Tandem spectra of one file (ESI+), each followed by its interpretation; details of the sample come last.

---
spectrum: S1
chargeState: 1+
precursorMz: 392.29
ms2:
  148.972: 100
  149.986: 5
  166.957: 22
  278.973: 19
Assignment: Reads as siloxane background ion. A better scan would help confirm this. Retention time: 0.5 min.

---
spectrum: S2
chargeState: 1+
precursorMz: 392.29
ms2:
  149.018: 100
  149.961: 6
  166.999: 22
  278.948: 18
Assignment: Reads as siloxane background ion. A better scan would help confirm this. Retention time: 0.5 min.

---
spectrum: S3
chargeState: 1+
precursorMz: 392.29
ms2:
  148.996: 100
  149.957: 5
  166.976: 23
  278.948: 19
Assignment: Reads as siloxane background ion. A better scan would help confirm this. Retention time: 0.5 min.

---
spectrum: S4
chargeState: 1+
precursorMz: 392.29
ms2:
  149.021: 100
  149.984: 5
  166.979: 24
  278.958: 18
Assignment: Reads as siloxane background ion. A better scan would help confirm this. Retention time: 0.6 min.

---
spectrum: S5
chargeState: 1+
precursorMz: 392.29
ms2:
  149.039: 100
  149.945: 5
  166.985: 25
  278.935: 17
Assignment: Reads as siloxane background ion. A better scan would help confirm this. Retention time: 0.6 min.

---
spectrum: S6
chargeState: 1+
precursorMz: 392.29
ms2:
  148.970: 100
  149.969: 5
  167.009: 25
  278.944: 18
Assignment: Reads as siloxane background ion. A better scan would help confirm this. Retention time: 0.6 min.

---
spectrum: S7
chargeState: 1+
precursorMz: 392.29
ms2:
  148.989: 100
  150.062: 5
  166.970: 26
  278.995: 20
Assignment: Reads as siloxane background ion. A better scan would help confirm this. Retention time: 0.6 min.

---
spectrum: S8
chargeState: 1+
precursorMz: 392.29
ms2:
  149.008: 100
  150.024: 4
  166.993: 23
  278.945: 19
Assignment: Reads as siloxane background ion. A better scan would help confirm this. Retention time: 0.6 min.

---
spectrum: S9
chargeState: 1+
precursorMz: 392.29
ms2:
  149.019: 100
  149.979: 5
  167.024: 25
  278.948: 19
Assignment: Reads as siloxane background ion. A better scan would help confirm this. Retention time: 0.6 min.

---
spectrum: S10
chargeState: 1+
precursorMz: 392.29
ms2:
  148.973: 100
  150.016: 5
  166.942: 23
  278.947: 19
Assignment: Reads as siloxane background ion. A better scan would help confirm this. Retention time: 0.7 min.

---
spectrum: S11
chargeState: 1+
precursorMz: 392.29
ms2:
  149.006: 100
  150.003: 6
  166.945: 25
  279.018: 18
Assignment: Reads as siloxane background ion. A better scan would help confirm this. Retention time: 0.7 min.

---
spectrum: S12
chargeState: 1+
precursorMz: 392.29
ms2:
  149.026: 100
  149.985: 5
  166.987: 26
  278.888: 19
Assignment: Reads as siloxane background ion. A better scan would help confirm this. Retention time: 0.7 min.

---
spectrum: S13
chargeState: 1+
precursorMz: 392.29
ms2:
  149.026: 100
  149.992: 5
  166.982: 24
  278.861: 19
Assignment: Reads as siloxane background ion. A better scan would help confirm this. Retention time: 0.7 min.

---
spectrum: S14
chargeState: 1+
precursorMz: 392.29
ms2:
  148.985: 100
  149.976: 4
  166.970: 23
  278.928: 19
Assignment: Reads as siloxane background ion. A better scan would help confirm this. Retention time: 0.7 min.

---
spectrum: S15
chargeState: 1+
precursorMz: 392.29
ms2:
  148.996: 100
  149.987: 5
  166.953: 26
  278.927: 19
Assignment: Reads as siloxane background ion. A better scan would help confirm this. Retention time: 0.8 min.

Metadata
Organism: Thalassiosira pseudonana
MS platform: Thermo Scientific LTQ FT Ultra
Study design: The study characterizes dissolved organic matter produced by the diatom Thalassiosira pseudonana using untargeted metabolomics. It profiles both intracellular (endo) and extracellular (exo) metabolites.
Extract: 90:10 water:acetonitrile
Method: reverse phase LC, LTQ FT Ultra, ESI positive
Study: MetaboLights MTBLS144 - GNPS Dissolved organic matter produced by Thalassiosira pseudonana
